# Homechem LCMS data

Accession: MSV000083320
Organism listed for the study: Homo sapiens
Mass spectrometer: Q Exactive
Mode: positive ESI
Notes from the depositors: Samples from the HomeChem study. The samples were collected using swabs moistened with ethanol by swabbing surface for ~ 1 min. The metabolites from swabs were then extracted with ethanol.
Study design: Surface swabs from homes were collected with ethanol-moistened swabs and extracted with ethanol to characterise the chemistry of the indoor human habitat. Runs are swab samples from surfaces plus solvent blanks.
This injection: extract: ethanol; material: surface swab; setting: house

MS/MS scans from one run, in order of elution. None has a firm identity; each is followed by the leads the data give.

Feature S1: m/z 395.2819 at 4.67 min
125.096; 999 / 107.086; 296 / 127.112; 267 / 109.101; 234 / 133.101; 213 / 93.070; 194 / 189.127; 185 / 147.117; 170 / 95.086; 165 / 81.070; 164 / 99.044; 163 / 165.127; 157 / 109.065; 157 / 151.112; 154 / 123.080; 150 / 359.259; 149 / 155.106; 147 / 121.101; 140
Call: Small ions: 165.127 C11H17O+, 151.112 C10H15O+, 147.117 C11H15+, 127.112 C8H15O+, 109.101 C8H13+, 109.065 C7H9O+, 107.086 C8H11+, 99.044 C5H7O2+, 95.086 C7H11+, 93.070 C7H9+, 81.070 C6H9+. Tentative formulas, best first: C20H43O5S+, score 0.12; C22H40N2O2P+, score 0.10.

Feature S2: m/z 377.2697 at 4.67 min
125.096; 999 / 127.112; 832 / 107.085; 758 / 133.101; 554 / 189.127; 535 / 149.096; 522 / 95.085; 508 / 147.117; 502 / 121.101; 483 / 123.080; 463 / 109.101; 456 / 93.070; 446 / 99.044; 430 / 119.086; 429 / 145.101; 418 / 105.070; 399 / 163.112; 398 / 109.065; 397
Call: Ion formula probably C23H37O4+. This scan alone may not settle the call. Estimated probability 0.70.
Peaks:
  m/z 93.070 C7H9+
  m/z 95.085 C7H11+
  m/z 99.044 C5H7O2+
  m/z 105.070 C8H9+
  m/z 107.085 C8H11+
  m/z 109.065 C7H9O+
  m/z 109.101 C8H13+
  m/z 119.086 C9H11+
  m/z 127.112 C8H15O+
  m/z 145.101 C11H13+
  m/z 147.117 C11H15+
  m/z 149.096 C10H13O+
  m/z 163.112 C11H15O+
  m/z 189.127 C13H17O+

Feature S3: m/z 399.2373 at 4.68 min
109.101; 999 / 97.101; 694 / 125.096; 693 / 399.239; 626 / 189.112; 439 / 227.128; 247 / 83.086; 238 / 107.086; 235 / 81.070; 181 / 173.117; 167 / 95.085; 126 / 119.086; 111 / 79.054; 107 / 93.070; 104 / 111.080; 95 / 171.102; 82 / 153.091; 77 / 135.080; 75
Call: Ion C21H35O7+, likely [M+H]+ of C21H34O7; structure open. Estimated probability 0.74.
Peaks:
  m/z 79.054 C6H7+
  m/z 81.070 C6H9+
  m/z 83.086 C6H11+
  m/z 93.070 C7H9+
  m/z 95.085 C7H11+
  m/z 97.101 C7H13+
  m/z 107.086 C8H11+
  m/z 109.101 C8H13+
  m/z 111.080 C7H11O+
  m/z 119.086 C9H11+
  m/z 153.091 C9H13O2+
  m/z 171.102 C9H15O3+
  m/z 173.117 C9H17O3+
  m/z 189.112 C9H17O4+
  m/z 227.128 C12H19O4+
  m/z 399.239 precursor

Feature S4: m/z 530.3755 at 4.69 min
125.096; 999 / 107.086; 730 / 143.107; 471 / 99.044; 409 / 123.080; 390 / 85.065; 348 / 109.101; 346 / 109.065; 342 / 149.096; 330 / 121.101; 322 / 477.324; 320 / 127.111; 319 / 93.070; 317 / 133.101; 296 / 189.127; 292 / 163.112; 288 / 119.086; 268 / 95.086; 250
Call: Tentative formulas, best first: C32H53NO3P+, score 0.65. The first would be C32H52NO3P as [M+H]+. If C32H53NO3P+: peaks explained: 119.086 C9H11+, 109.101 C8H13+, 107.086 C8H11+, 95.086 C7H11+, 93.070 C7H9+.

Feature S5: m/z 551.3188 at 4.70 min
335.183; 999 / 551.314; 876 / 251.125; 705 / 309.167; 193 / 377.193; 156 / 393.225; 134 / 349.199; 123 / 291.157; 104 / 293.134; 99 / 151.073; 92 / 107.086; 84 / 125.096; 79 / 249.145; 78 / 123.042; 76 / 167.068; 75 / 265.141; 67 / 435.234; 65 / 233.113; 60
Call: Small ions: 107.086 C8H11+. Tentative formulas, best first: C28H48NaO9+, score 0.20.

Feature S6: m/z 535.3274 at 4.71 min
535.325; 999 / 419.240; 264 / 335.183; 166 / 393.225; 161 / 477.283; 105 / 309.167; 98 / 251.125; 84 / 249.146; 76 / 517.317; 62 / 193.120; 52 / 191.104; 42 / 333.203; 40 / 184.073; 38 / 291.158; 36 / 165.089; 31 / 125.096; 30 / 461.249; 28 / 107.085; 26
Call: Ion formula probably C30H47O8+. This scan alone may not settle the call.

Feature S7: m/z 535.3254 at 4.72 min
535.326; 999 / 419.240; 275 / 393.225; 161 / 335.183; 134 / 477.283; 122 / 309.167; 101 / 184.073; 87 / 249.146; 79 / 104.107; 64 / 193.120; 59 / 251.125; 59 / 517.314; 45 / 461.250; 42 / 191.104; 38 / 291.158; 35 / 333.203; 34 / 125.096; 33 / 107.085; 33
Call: Losses from the precursor: H2O to 517.314. Small ions: 107.085 C8H11+, 104.107 C5H14NO+. Possible markers: 104.107 (choline).

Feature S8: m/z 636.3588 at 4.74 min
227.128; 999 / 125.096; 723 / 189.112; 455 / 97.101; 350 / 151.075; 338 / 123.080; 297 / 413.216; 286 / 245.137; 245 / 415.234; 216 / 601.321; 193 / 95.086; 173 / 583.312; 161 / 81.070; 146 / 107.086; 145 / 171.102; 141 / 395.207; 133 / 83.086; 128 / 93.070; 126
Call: Ion formula probably C30H54NO13+.
Peaks:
  m/z 81.070 C6H9+
  m/z 83.086 C6H11+
  m/z 93.070 C7H9+
  m/z 95.086 C7H11+
  m/z 97.101 C7H13+
  m/z 107.086 C8H11+
  m/z 151.075 C9H11O2+
  m/z 171.102 C9H15O3+
  m/z 189.112 C9H17O4+
  m/z 227.128 C12H19O4+
  m/z 245.137 C12H21O5+
  m/z 413.216 C21H33O8+
  m/z 415.234 C21H35O8+
  m/z 583.312 C30H47O11+ loss of 2 H2O + NH3
  m/z 601.321 C30H49O12+ loss of H2O + NH3

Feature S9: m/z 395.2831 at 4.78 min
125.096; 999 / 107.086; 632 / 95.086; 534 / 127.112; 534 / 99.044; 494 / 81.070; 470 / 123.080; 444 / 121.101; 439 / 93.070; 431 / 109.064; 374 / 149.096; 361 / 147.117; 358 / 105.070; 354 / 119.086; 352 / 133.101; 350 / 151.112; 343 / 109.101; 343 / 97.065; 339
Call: Small ions: 151.112 C10H15O+, 149.096 C10H13O+, 147.117 C11H15+, 127.112 C8H15O+, 119.086 C9H11+, 109.101 C8H13+, 107.086 C8H11+, 105.070 C8H9+, 99.044 C5H7O2+, 97.065 C6H9O+, 95.086 C7H11+, 93.070 C7H9+, 81.070 C6H9+. Tentative formulas, best first: C20H43O5S+, score 0.44.

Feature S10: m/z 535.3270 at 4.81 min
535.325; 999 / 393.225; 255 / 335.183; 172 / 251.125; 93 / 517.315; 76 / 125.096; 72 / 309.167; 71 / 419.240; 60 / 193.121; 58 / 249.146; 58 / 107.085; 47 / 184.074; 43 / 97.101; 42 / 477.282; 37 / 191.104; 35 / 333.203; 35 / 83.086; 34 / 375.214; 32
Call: Ion formula probably C30H47O8+. This scan alone may not settle the call.

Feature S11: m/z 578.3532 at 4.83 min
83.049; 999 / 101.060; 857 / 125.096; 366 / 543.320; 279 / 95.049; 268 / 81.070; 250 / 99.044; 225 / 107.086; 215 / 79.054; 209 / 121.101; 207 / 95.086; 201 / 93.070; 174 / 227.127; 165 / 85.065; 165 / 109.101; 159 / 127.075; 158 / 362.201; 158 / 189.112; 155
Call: Ion formula probably C28H52NO11+. Estimated probability 0.64.
Peaks:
  m/z 79.054 C6H7+
  m/z 81.070 C6H9+
  m/z 83.049 C5H7O+
  m/z 85.065 C5H9O+
  m/z 93.070 C7H9+
  m/z 95.049 C6H7O+
  m/z 95.086 C7H11+
  m/z 99.044 C5H7O2+
  m/z 101.060 C5H9O2+
  m/z 107.086 C8H11+
  m/z 109.101 C8H13+
  m/z 127.075 C7H11O2+
  m/z 189.112 C9H17O4+
  m/z 227.127 C12H19O4+

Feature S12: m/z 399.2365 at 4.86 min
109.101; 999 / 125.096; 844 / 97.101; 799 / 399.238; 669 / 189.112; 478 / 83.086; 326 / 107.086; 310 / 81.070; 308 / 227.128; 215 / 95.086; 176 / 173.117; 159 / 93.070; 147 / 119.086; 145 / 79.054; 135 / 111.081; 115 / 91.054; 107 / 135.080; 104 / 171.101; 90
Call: Ion C21H35O7+, likely [M+H]+ of C21H34O7; structure open. Estimated probability 0.73.
Peaks:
  m/z 79.054 C6H7+
  m/z 81.070 C6H9+
  m/z 83.086 C6H11+
  m/z 91.054 C7H7+
  m/z 93.070 C7H9+
  m/z 95.086 C7H11+
  m/z 97.101 C7H13+
  m/z 107.086 C8H11+
  m/z 109.101 C8H13+
  m/z 111.081 C7H11O+
  m/z 119.086 C9H11+
  m/z 171.101 C9H15O3+
  m/z 173.117 C9H17O3+
  m/z 189.112 C9H17O4+
  m/z 227.128 C12H19O4+
  m/z 399.238 precursor

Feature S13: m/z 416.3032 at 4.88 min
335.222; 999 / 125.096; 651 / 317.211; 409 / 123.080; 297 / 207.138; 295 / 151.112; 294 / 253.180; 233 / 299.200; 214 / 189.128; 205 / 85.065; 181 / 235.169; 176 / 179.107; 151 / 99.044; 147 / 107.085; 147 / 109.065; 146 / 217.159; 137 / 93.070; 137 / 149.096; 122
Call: Small ions: 151.112 C10H15O+, 149.096 C10H13O+, 109.065 C7H9O+, 107.085 C8H11+, 99.044 C5H7O2+, 93.070 C7H9+, 85.065 C5H9O+.

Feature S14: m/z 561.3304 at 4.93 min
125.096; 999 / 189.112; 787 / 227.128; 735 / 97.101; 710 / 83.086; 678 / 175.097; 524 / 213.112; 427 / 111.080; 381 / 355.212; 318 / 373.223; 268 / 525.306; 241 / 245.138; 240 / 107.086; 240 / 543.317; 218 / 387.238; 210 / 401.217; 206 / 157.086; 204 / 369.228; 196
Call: Ion formula probably C28H49O11+.
Peaks:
  m/z 83.086 C6H11+
  m/z 97.101 C7H13+
  m/z 107.086 C8H11+
  m/z 111.080 C7H11O+
  m/z 157.086 C8H13O3+
  m/z 175.097 C8H15O4+
  m/z 189.112 C9H17O4+
  m/z 213.112 C11H17O4+
  m/z 227.128 C12H19O4+
  m/z 245.138 C12H21O5+
  m/z 355.212 C19H31O6+
  m/z 369.228 C20H33O6+
  m/z 373.223 C19H33O7+
  m/z 387.238 C20H35O7+
  m/z 401.217 C20H33O8+
  m/z 525.306 C28H45O9+ loss of 2 H2O
  m/z 543.317 C28H47O10+ loss of H2O

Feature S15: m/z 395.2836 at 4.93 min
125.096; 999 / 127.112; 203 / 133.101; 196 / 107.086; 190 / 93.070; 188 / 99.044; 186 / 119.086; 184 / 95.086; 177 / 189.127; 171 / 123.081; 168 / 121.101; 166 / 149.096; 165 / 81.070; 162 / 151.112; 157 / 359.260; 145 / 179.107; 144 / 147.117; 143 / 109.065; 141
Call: Small ions: 151.112 C10H15O+, 149.096 C10H13O+, 147.117 C11H15+, 127.112 C8H15O+, 119.086 C9H11+, 109.065 C7H9O+, 107.086 C8H11+, 99.044 C5H7O2+, 95.086 C7H11+, 93.070 C7H9+, 81.070 C6H9+.

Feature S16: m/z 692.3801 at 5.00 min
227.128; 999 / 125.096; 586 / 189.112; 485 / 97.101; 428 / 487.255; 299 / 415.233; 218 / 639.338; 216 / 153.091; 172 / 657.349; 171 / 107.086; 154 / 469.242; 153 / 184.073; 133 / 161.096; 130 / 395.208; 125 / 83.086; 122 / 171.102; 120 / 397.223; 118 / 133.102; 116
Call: Small ions: 171.102 C9H15O3+, 107.086 C8H11+, 97.101 C7H13+, 83.086 C6H11+. Tentative formulas, best first: C40H54NO9+, score 0.38.

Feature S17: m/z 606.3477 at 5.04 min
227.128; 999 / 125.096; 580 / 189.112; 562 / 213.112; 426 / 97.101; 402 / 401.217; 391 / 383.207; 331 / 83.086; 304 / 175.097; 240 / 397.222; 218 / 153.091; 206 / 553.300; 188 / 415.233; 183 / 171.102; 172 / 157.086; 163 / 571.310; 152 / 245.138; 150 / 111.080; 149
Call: Ion formula probably C29H52NO12+.
Peaks:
  m/z 83.086 C6H11+
  m/z 97.101 C7H13+
  m/z 111.080 C7H11O+
  m/z 153.091 C9H13O2+
  m/z 157.086 C8H13O3+
  m/z 171.102 C9H15O3+
  m/z 175.097 C8H15O4+
  m/z 189.112 C9H17O4+
  m/z 213.112 C11H17O4+
  m/z 227.128 C12H19O4+
  m/z 245.138 C12H21O5+
  m/z 383.207 C20H31O7+
  m/z 397.222 C21H33O7+
  m/z 401.217 C20H33O8+
  m/z 415.233 C21H35O8+
  m/z 553.300 C29H45O10+ loss of 2 H2O + NH3
  m/z 571.310 C29H47O11+ loss of H2O + NH3

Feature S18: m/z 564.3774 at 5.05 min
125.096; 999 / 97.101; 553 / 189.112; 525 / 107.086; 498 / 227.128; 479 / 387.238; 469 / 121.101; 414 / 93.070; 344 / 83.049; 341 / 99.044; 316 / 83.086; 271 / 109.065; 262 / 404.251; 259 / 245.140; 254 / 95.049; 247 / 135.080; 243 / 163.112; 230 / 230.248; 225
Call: The ion is C28H54NO10+. This scan alone may not settle the call. Estimated probability 0.91.
Peaks:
  m/z 83.049 C5H7O+
  m/z 83.086 C6H11+
  m/z 93.070 C7H9+
  m/z 95.049 C6H7O+
  m/z 97.101 C7H13+
  m/z 99.044 C5H7O2+
  m/z 107.086 C8H11+
  m/z 109.065 C7H9O+
  m/z 163.112 C11H15O+
  m/z 189.112 C9H17O4+
  m/z 227.128 C12H19O4+
  m/z 230.248 C14H32NO+
  m/z 245.140 C15H19NO2+•
  m/z 387.238 C20H35O7+

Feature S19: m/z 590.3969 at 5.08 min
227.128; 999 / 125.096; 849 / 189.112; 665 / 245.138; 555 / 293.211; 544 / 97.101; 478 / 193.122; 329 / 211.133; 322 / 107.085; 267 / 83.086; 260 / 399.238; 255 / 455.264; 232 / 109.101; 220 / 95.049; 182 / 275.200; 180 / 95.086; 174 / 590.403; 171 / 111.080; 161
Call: Small ions: 111.080 C7H11O+, 109.101 C8H13+, 107.085 C8H11+, 97.101 C7H13+, 95.086 C7H11+, 95.049 C6H7O+, 83.086 C6H11+.

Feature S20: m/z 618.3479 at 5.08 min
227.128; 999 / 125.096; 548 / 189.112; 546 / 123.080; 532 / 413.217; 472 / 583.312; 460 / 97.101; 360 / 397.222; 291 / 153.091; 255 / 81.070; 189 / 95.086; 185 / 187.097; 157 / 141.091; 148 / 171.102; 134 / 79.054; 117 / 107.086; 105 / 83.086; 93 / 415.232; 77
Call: Ion formula probably C30H52NO12+. Another ion of the same compound would help confirm this. Estimated probability 0.62.
Peaks:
  m/z 79.054 C6H7+
  m/z 81.070 C6H9+
  m/z 83.086 C6H11+
  m/z 95.086 C7H11+
  m/z 97.101 C7H13+
  m/z 107.086 C8H11+
  m/z 141.091 C8H13O2+
  m/z 153.091 C9H13O2+
  m/z 171.102 C9H15O3+
  m/z 187.097 C9H15O4+
  m/z 189.112 C9H17O4+
  m/z 227.128 C12H19O4+
  m/z 397.222 C21H33O7+
  m/z 413.217 C21H33O8+
  m/z 415.232 C21H35O8+
  m/z 583.312 C30H47O11+ loss of H2O + NH3

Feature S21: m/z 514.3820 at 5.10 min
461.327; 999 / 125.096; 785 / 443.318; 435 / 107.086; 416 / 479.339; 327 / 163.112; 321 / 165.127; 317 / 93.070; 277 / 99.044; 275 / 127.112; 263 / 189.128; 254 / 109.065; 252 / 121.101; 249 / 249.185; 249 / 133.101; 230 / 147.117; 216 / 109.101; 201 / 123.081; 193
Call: Small ions: 165.127 C11H17O+, 163.112 C11H15O+, 147.117 C11H15+, 127.112 C8H15O+, 109.101 C8H13+, 109.065 C7H9O+, 107.086 C8H11+, 99.044 C5H7O2+, 93.070 C7H9+.

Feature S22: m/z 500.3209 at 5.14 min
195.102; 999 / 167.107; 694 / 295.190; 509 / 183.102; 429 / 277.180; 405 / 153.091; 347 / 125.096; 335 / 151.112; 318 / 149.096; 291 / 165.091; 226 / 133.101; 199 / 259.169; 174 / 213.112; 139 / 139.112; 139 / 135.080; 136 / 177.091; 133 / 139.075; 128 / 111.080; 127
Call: Ion C26H46NO8+, likely [M+NH4]+ of C26H42O8; structure open. This scan alone may not settle the call. Estimated probability 0.85.
Peaks:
  m/z 111.080 C7H11O+
  m/z 139.075 C8H11O2+
  m/z 139.112 C9H15O+
  m/z 149.096 C10H13O+
  m/z 151.112 C10H15O+
  m/z 153.091 C9H13O2+
  m/z 165.091 C10H13O2+
  m/z 167.107 C10H15O2+
  m/z 177.091 C11H13O2+
  m/z 183.102 C10H15O3+
  m/z 195.102 C11H15O3+
  m/z 213.112 C11H17O4+
  m/z 259.169 C17H23O2+
  m/z 277.180 C17H25O3+
  m/z 295.190 C17H27O4+

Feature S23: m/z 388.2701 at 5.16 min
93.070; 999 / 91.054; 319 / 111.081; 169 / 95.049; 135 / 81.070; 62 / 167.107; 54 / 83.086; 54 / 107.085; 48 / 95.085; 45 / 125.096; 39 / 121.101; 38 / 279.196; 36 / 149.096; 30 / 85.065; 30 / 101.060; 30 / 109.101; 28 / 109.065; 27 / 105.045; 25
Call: Ion formula probably C20H38NO6+. This scan alone may not settle the call. Estimated probability 0.81.
Peaks:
  m/z 81.070 C6H9+
  m/z 83.086 C6H11+
  m/z 91.054 C7H7+
  m/z 93.070 C7H9+
  m/z 95.049 C6H7O+
  m/z 95.085 C7H11+
  m/z 107.085 C8H11+
  m/z 111.081 C7H11O+
  m/z 167.107 C10H15O2+

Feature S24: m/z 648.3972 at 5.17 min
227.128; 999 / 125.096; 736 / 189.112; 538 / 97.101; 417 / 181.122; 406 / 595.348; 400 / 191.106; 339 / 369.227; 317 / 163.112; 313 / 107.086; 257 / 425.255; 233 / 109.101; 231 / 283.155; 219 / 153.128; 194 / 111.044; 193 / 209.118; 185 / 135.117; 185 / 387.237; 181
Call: Ion C32H58NO12+, likely [M+NH4]+ of C32H54O12; structure open. Estimated probability 0.90.
Peaks:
  m/z 97.101 C7H13+
  m/z 107.086 C8H11+
  m/z 109.101 C8H13+
  m/z 111.044 C6H7O2+
  m/z 135.117 C10H15+
  m/z 153.128 C10H17O+
  m/z 163.112 C11H15O+
  m/z 181.122 C11H17O2+
  m/z 189.112 C9H17O4+
  m/z 191.106 C12H15O2+
  m/z 209.118 C12H17O3+
  m/z 227.128 C12H19O4+
  m/z 283.155 C15H23O5+
  m/z 369.227 C20H33O6+
  m/z 387.237 C20H35O7+
  m/z 425.255 C23H37O7+
  m/z 595.348 C32H51O10+ loss of 2 H2O + NH3

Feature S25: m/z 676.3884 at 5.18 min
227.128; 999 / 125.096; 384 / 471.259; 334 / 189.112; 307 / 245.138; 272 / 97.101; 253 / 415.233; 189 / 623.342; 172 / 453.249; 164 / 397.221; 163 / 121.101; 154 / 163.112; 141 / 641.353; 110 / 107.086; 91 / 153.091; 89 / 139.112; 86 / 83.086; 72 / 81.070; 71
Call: Losses from the precursor: H2O + NH3 to 641.353. Small ions: 163.112 C11H15O+, 139.112 C9H15O+, 107.086 C8H11+, 97.101 C7H13+, 83.086 C6H11+, 81.070 C6H9+. Tentative formulas, best first: C33H58NO13+, score 0.16.
